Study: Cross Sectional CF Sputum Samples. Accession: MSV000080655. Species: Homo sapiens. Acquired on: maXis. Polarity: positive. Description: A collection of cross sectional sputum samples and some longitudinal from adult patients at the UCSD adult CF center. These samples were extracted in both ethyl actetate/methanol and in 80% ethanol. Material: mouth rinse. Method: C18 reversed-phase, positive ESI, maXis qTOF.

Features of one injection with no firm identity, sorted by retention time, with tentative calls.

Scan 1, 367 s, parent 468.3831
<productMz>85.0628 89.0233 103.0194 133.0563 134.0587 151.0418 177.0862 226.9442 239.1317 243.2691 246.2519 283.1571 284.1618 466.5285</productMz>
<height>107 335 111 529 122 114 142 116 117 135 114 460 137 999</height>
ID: Low-mass fragments fit 89.0233 C3H5O3+.

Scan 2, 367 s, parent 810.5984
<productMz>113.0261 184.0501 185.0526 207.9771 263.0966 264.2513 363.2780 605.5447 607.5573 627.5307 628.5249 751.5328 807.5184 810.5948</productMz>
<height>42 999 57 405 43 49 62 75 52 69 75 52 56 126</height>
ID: Best ion formula, uncertain: C46H85NO8P+. Likely class: Glycerophospholipids. Confidence 0.59.
Peak formulas, by exact mass: 207.9771: C5H5O7P+•

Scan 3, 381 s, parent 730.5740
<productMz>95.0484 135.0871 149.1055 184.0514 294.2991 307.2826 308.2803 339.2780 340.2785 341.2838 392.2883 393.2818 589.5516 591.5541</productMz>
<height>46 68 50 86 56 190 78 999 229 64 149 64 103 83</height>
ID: Likely formula C41H80NO7P ([M+H]+, ion C41H81NO7P+). Confidence 0.82.
Peak formulas, by exact mass: 95.0484: C6H7O+; 589.5516: C39H73O3+

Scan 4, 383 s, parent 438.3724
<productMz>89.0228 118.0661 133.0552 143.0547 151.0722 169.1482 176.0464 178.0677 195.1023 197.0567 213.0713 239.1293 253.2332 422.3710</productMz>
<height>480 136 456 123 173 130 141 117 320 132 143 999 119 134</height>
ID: Low-mass fragments fit 118.0661 C8H8N+, 89.0228 C3H5O3+.

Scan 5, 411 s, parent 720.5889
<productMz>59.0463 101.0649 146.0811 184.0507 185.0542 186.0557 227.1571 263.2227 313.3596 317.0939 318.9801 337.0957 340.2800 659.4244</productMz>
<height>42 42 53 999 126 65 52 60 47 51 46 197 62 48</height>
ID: Best ion formula, uncertain: C40H83NO7P+.

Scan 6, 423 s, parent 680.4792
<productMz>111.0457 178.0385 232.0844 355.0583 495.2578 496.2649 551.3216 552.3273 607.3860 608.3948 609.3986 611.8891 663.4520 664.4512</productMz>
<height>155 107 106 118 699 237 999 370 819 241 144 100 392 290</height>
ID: Best ion formula, uncertain: C42H67NO4P+. A better scan would help confirm this.

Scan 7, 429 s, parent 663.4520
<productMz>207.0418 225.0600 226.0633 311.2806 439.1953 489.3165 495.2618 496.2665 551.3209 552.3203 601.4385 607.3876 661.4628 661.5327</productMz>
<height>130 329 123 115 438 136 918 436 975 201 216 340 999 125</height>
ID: Composition C42H64O4P+; not identified further. Much of the strong signal is not assigned to this ion.

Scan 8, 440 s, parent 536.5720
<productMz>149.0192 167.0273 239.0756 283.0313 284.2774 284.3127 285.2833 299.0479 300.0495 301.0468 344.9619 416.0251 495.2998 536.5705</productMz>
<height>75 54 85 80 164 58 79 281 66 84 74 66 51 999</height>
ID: Unknown.
